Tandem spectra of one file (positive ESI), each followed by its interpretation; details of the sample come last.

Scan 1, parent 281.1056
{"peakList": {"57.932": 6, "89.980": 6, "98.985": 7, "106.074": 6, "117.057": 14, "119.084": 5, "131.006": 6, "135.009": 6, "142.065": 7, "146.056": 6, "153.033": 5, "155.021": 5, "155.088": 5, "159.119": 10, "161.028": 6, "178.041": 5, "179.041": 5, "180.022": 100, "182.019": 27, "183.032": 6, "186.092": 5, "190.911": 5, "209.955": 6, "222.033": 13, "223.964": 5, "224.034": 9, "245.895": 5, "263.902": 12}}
Best ion formula, uncertain: C14H18ClN2O2+. Estimated probability 0.52. Observed at 3.2 min.
Fragment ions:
- m/z 142.065 C10H8N+
- m/z 178.041 C10H9ClN+
- m/z 180.022 C9H7ClNO+
- m/z 183.032 C8H8ClN2O+ (C6H10O lost)
- m/z 186.092 C12H12NO+ (C2H6ClNO lost)
- m/z 222.033 C11H9ClNO2+ (C3H9N lost)

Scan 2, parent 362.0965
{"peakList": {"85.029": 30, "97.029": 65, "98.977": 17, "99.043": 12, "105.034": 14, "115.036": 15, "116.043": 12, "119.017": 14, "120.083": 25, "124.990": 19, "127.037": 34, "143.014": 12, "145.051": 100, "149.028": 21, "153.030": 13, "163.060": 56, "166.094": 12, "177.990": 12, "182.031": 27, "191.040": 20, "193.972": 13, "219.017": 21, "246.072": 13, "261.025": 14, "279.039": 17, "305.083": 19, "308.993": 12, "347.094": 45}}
Neutral losses: C6H12O6 to 182.031. Low-mass fragments fit 85.029 C4H5O2+. Observed at 0.6 min.

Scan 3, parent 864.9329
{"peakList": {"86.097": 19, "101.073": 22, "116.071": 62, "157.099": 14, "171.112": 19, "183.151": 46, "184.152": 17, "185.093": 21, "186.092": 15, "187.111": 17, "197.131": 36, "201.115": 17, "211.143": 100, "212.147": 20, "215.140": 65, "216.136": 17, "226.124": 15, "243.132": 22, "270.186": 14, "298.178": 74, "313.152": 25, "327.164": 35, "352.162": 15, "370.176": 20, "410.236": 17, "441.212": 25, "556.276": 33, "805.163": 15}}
Low-mass fragments fit 116.071 C5H10NO2+, 101.073 C4H9N2O+, 86.097 C5H12N+. Observed at 3.6 min.

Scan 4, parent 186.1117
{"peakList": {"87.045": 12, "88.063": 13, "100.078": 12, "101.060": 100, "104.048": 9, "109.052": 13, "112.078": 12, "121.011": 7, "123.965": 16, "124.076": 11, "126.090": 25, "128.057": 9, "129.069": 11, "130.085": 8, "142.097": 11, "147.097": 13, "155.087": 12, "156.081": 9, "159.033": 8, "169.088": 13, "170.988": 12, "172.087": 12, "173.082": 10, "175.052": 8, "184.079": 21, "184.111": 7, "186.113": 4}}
Best ion formula, uncertain: C9H16NO3+. Observed at 14.0 min.

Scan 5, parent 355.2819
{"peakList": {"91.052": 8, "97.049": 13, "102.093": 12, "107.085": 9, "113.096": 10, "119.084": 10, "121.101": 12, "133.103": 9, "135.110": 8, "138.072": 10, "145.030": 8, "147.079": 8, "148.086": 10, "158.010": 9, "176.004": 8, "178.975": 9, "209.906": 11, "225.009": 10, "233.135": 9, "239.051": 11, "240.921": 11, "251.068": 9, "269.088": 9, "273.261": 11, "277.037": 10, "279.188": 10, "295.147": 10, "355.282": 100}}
Best ion formula, uncertain: C21H39O4+. A better scan would help confirm this. Observed at 7.8 min.

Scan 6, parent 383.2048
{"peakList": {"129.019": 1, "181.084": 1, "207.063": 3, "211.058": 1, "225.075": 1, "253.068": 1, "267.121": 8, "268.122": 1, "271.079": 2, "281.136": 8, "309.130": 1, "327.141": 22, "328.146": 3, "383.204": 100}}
[M+Na]+ of C18H32O7, probably Tributyl citrate, CCCCOC(=O)CC(O)(CC(=O)OCCCC)C(=O)OCCCC. Class: Carboxylic acids and derivatives. Estimated probability 0.86. Observed at 7.1 min.
Possible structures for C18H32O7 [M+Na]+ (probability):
- 86% Tributyl citrate, CCCCOC(=O)CC(O)(CC(=O)OCCCC)C(=O)OCCCC
- 6% tris(2-methylpropyl) 2-hydroxypropane-1,2,3-tricarboxylate, CC(C)COC(=O)CC(O)(CC(=O)OCC(C)C)C(=O)OCC(C)C
- 8% not listed
Fragment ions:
- m/z 207.063 C9H12NaO4+
- m/z 225.075 C9H14NaO5+
- m/z 267.121 C12H20NaO5+
- m/z 271.079 C10H16NaO7+
- m/z 281.136 C13H22NaO5+
- m/z 327.141 C14H24NaO7+ (C4H8 lost)
- m/z 383.204 C18H32NaO7+ (precursor)

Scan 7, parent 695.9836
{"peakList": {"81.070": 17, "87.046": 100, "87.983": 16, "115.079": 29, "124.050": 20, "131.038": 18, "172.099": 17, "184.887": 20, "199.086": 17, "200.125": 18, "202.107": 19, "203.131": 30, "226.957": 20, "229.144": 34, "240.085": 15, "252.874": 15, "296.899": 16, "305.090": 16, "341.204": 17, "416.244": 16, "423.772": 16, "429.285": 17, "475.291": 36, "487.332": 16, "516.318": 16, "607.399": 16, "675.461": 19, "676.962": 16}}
Low-mass fragments fit 87.046 C4H7O2+, 81.070 C6H9+. Observed at 9.5 min.

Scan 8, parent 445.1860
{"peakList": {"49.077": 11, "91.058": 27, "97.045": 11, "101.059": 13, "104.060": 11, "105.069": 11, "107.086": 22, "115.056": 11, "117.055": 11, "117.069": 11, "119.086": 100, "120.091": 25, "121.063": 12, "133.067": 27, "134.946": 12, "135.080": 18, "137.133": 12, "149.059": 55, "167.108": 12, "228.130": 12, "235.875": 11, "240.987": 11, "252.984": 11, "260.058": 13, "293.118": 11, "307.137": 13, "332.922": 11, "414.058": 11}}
Low-mass fragments fit 107.086 C8H11+. Observed at 4.9 min.

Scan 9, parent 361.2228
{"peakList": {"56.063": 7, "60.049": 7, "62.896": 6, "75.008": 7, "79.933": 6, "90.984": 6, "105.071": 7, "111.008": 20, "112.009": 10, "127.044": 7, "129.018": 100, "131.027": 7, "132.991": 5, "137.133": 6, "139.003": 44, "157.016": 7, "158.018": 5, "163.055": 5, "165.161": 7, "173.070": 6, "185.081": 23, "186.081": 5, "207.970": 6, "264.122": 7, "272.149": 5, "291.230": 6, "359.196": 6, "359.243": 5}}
[M+H]+ of C18H32O7; best candidate, uncertain: Tributyl citrate, CCCCOC(=O)CC(O)(CC(=O)OCCCC)C(=O)OCCCC. Class: Carboxylic acids and derivatives. Estimated probability 0.58. Observed at 7.7 min.
Possible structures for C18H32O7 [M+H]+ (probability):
- 58% Tributyl citrate, CCCCOC(=O)CC(O)(CC(=O)OCCCC)C(=O)OCCCC
- 17% CCCCOC(=O)CC(O)(CC(=O)OCC(C)C)C(=O)OCCCC
- 11% tris(2-methylpropyl) 2-hydroxypropane-1,2,3-tricarboxylate, CC(C)COC(=O)CC(O)(CC(=O)OCC(C)C)C(=O)OCC(C)C
- 4% CCCCOC(=O)CC(O)(CC(=O)OCC(C)C)C(=O)OCC(C)C
- 10% not listed
Fragment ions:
- m/z 75.008 C2H3O3+
- m/z 105.071 C8H9+
- m/z 111.008 C5H3O3+
- m/z 129.018 C5H5O4+
- m/z 137.133 C10H17+
- m/z 163.055 C13H7+
- m/z 185.081 C9H13O4+

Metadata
Sample origin: Homo sapiens
Acquired on: maXis
Study design: Untargeted LC-MS metabolomics of human breast milk samples to detect maternal drugs and dietary compounds in milk. The runs are milk samples from mothers plus blanks; there is no experimental group design.
Sample: method: RPLC positive mode, maXis impact HD; material: breast milk
Data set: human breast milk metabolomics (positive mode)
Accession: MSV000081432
